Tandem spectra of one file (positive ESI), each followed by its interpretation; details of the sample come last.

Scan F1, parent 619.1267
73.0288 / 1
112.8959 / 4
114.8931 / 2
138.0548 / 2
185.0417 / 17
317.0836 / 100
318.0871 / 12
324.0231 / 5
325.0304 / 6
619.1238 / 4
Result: The ion is C26H28NaO16+. Elutes at 1.3 min.

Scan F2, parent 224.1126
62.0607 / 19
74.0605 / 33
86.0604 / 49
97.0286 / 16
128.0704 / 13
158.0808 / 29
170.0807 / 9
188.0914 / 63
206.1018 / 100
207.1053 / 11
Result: Likely formula C8H17NO6 ([M+H]+, ion C8H18NO6+). Likely class: Organooxygen compounds. A better scan would help confirm this. Estimated probability 0.93. Elutes at 1.3 min.
Peak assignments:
62.0607: C2H8NO+
74.0605: C3H8NO+
86.0604: C4H8NO+
97.0286: C5H5O2+
128.0704: C6H10NO2+ (loss of C2H8O4)
158.0808: C7H12NO3+ (loss of CH6O3)
170.0807: C8H12NO3+ (loss of 3 H2O)
188.0914: C8H14NO4+ (loss of 2 H2O)
206.1018: C8H16NO5+ (loss of H2O)
Structure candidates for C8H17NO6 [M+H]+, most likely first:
O=CC(NCCO)C(O)C(O)C(O)CO (in silico) 0.11
3-(2-hydroxyethylamino)-6-(hydroxymethyl)oxane-2,4,5-triol, OCCNC1C(O)OC(CO)C(O)C1O 0.06
OCCNCC1OC(O)(CO)C(O)C1O 0.03
not listed 0.80

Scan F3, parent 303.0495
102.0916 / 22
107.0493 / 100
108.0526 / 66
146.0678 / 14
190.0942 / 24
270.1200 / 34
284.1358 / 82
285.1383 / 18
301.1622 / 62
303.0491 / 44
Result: Small ions: 107.0493 C7H7O+, 102.0916 C5H12NO+. Elutes at 1.2 min.

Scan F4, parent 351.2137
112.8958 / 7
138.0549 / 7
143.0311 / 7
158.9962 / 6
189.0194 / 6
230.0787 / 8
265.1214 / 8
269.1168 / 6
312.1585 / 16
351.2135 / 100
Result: Small ions: 138.0549 C7H8NO2+. Elutes at 1.2 min.

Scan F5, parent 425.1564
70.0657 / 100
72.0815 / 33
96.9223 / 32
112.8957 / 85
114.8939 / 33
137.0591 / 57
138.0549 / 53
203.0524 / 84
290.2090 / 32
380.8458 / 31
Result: Small ions: 138.0549 C7H8NO2+, 70.0657 C4H8N+. Elutes at 1.4 min.

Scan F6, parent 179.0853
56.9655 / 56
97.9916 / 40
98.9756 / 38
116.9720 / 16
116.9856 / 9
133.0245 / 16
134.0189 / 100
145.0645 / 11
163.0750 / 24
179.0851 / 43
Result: Ion formula probably C14H11+. May be an in-source fragment. Some main peaks are unassigned, so the spectrum may be mixed. Elutes at 1.3 min.

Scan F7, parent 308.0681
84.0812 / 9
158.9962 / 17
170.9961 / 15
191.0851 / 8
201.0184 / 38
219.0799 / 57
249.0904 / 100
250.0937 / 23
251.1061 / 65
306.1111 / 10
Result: Small ions: 84.0812 C5H10N+. Elutes at 1.2 min.

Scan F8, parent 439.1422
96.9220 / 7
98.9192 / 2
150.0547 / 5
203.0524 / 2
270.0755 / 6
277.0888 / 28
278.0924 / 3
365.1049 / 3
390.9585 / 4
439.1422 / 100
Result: Likely formula C15H28O13 ([M+Na]+, ion C15H28NaO13+). Likely class: Glycerolipids. Estimated probability 0.89. Elutes at 1.2 min.
Peak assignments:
203.0524: C6H12NaO6+
277.0888: C9H18NaO8+
365.1049: C12H22NaO11+ (loss of C3H6O2)
439.1422: C15H28NaO13+ precursor

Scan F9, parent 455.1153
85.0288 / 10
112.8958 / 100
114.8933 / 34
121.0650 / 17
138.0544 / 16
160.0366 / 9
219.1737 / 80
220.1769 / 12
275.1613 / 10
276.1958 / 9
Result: Ion formula probably C18H24NaO12+. A better scan would help confirm this. Elutes at 1.2 min.

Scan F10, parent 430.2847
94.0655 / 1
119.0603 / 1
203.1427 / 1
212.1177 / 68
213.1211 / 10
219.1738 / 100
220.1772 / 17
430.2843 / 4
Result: Ion formula probably C28H36N3O+. Estimated probability 0.63. Elutes at 1.3 min.
Peak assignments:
212.1177: C13H14N3+
219.1738: C15H23O+
430.2843: C28H36N3O+ precursor
Structure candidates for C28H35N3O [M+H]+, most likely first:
CC(C)(C)c1cc(CNC(=Nc2ccccc2)Nc2ccccc2)cc(C(C)(C)C)c1O (in silico) 0.13
not listed 0.87

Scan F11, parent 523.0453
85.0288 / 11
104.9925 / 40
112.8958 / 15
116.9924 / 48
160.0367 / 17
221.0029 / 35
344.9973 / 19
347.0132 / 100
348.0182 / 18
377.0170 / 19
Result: Precursor loses C6H8O6 to 347.0132. Small ions: 85.0288 C4H5O2+. Elutes at 1.2 min.

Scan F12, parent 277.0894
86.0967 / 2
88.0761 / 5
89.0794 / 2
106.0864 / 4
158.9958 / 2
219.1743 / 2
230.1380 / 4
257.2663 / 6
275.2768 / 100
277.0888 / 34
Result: The ion is C9H18NaO8+. May be an in-source fragment. Some main peaks are unassigned, so the spectrum may be mixed. Elutes at 1.2 min.

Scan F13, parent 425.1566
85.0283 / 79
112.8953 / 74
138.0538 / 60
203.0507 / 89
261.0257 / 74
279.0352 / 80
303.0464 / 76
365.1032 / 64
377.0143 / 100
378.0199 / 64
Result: Small ions: 85.0283 C4H5O2+. Elutes at 1.2 min.

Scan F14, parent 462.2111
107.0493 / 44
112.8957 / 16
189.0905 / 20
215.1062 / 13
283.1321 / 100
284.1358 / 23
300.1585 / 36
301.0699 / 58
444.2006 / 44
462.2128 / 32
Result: The ion is C24H32NO8+. Elutes at 1.3 min.

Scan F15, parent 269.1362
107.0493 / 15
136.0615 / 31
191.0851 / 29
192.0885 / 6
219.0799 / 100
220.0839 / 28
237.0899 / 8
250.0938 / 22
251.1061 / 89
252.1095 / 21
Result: Likely calcium adduct ion: CaC12H25N2S+. Estimated probability 0.59. Elutes at 1.4 min.

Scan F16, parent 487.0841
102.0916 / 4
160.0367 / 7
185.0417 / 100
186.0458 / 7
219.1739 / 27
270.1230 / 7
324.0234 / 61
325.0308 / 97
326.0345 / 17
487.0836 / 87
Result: [M+Na]+ of C21H20O12; probably Hyperoside, O=c1c(OC2OC(CO)C(O)C(O)C2O)c(-c2ccc(O)c(O)c2)oc2cc(O)cc(O)c12 or a near isomer. Likely class: Flavonoids. Estimated probability 0.90. Elutes at 1.3 min.
Peak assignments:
185.0417: C6H10NaO5+
324.0234: C15H9NaO7+•
487.0836: C21H20NaO12+ precursor
Structure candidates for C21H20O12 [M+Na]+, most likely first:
Hyperoside, O=c1c(OC2OC(CO)C(O)C(O)C2O)c(-c2ccc(O)c(O)c2)oc2cc(O)cc(O)c12 0.31
Isoquercitroside, O=c1c(OC2OC(C(O)CO)C(O)C2O)c(-c2ccc(O)c(O)c2)oc2cc(O)cc(O)c12 0.08
not listed 0.61

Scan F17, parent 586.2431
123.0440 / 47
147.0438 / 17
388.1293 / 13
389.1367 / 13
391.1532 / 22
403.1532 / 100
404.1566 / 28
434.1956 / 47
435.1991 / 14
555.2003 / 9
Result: Likely formula C34H35NO8 ([M+H]+, ion C34H36NO8+). Elutes at 1.2 min.

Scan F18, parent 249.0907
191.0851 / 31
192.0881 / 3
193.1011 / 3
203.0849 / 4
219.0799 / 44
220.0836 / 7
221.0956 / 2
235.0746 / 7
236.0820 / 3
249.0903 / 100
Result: Ion formula probably C17H13O2+. Estimated probability 0.67. Elutes at 1.4 min.
Peak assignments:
191.0851: C15H11+ (loss of C2H2O2)
193.1011: C15H13+ (loss of C2O2)
203.0849: C16H11+ (loss of CH2O2)
219.0799: C16H11O+ (loss of CH2O)
221.0956: C16H13O+ (loss of CO)
235.0746: C16H11O2+ (loss of CH2)
249.0903: C17H13O2+ precursor

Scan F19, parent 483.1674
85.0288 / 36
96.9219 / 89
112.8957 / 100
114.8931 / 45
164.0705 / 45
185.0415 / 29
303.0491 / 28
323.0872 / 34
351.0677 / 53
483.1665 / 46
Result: Small ions: 85.0288 C4H5O2+. Elutes at 1.3 min.

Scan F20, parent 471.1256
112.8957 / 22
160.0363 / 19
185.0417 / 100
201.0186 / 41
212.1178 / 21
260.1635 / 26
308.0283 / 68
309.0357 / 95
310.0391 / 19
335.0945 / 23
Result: Likely formula C22H24O10 ([M+Na]+, ion C22H24NaO10+). Elutes at 1.3 min.

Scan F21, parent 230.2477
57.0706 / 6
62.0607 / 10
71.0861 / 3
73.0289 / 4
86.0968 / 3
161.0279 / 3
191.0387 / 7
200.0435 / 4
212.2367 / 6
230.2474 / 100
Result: The ion is C14H32NO+. Elutes at 1.3 min.

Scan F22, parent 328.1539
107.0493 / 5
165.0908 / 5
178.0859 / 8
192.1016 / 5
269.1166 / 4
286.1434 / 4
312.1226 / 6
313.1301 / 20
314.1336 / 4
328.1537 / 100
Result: Likely formula C19H21NO4 ([M+H]+, ion C19H22NO4+). Estimated probability 0.78. Elutes at 1.2 min.
Peak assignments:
107.0493: C7H7O+
165.0908: C10H13O2+
178.0859: C10H12NO2+
192.1016: C11H14NO2+
269.1166: C17H17O3+ (loss of C2H5NO)
286.1434: C17H20NO3+ (loss of C2H2O)
312.1226: C18H18NO4+ (loss of CH4)
328.1537: C19H22NO4+ precursor
Structure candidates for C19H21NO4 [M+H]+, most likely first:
Spinosine, COc1cc2c(cc1OC)C1Cc3cc(O)c(O)cc3CN1CC2 0.10
not listed 0.90

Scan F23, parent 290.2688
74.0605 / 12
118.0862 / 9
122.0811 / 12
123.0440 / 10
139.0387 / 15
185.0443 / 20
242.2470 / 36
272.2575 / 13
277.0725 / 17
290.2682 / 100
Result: Likely formula C16H35NO3 ([M+H]+, ion C16H36NO3+). Elutes at 1.3 min.

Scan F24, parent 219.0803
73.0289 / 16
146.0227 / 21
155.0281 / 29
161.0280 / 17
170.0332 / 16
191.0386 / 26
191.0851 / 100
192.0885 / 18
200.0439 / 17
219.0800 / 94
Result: The ion is C16H11O+. May be an in-source fragment. Elutes at 1.2 min.

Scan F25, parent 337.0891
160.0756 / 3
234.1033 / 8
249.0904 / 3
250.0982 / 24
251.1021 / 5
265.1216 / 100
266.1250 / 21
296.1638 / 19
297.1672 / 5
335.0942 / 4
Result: Ion formula probably C14H18NaO8+. This ion alone may not settle the call. Some main peaks are unassigned, so the spectrum may be mixed. Elutes at 1.2 min.

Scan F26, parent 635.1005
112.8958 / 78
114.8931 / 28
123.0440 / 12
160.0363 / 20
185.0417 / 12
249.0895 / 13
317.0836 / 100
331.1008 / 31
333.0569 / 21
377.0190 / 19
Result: Small ions: 123.0440 C7H7O2+. Elutes at 1.2 min.

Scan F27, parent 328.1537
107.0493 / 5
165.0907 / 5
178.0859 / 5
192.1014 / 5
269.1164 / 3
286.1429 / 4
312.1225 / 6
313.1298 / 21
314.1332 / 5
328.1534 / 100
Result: Likely formula C19H21NO4 ([M+H]+, ion C19H22NO4+). Elutes at 1.4 min.

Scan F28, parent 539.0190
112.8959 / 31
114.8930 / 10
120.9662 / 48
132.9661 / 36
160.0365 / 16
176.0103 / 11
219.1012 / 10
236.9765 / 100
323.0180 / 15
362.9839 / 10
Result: Reads as inorganic or metal-containing ion. A better scan would help confirm this. Estimated probability 0.78. Elutes at 1.3 min.

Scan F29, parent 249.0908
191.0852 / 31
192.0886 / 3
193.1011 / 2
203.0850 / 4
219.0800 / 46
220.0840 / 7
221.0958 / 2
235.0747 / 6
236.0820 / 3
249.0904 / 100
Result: Ion formula probably C17H13O2+. Estimated probability 0.67. Elutes at 1.2 min.
Peak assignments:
191.0852: C15H11+ (loss of C2H2O2)
193.1011: C15H13+ (loss of C2O2)
203.0850: C16H11+ (loss of CH2O2)
219.0800: C16H11O+ (loss of CH2O)
221.0958: C16H13O+ (loss of CO)
235.0747: C16H11O2+ (loss of CH2)
249.0904: C17H13O2+ precursor

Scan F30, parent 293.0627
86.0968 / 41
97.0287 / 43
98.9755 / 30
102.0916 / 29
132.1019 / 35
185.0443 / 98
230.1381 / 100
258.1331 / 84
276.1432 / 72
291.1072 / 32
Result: Small ions: 132.1019 C6H14NO2+, 97.0287 C5H5O2+, 86.0968 C5H12N+. Elutes at 1.2 min.

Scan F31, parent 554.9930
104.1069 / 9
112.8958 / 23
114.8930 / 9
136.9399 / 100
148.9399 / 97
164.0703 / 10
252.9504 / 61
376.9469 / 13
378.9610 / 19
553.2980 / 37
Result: Reads as inorganic or metal-containing ion. Estimated probability 0.80. Elutes at 1.4 min.

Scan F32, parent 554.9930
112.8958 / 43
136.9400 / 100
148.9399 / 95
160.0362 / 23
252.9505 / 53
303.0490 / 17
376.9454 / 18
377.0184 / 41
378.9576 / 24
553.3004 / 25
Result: Not annotated. Elutes at 1.2 min.

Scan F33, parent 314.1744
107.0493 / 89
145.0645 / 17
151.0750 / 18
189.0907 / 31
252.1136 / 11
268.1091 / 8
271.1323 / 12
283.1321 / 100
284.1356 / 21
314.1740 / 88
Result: The ion is C19H24NO3+. Likely class: Isoquinolines and derivatives. Estimated probability 1.00. Elutes at 1.3 min.
Peak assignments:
107.0493: C7H7O+
145.0645: C10H9O+
151.0750: C9H11O2+
189.0907: C12H13O2+
271.1323: C17H19O3+ (loss of C2H5N)
314.1740: C19H24NO3+ precursor

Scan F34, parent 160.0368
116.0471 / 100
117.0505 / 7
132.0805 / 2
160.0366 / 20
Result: Likely formula C7H7NO2 ([M+Na]+, ion C7H7NNaO2+). Estimated probability 0.83. Elutes at 1.3 min.
Peak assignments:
116.0471: C6H7NNa+ (loss of CO2)
160.0366: C7H7NNaO2+ precursor
Structure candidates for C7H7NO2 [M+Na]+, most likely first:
3-Methylpicolinic acid, Cc1cccnc1C(=O)O 0.08
6-methylpyridine-2-carboxylic acid, Cc1cccc(C(=O)O)n1 0.05
not listed 0.87

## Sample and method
Organism or sample type: Nelumbo nucifera
MS platform: Q Exactive
Study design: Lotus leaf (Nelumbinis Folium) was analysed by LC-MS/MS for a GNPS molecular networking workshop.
Method: Q Exactive
Material: leaf
Study: Workshop molecular network
Tags: Lotus leaf (Nelumbinis Folium), GNPS
Repository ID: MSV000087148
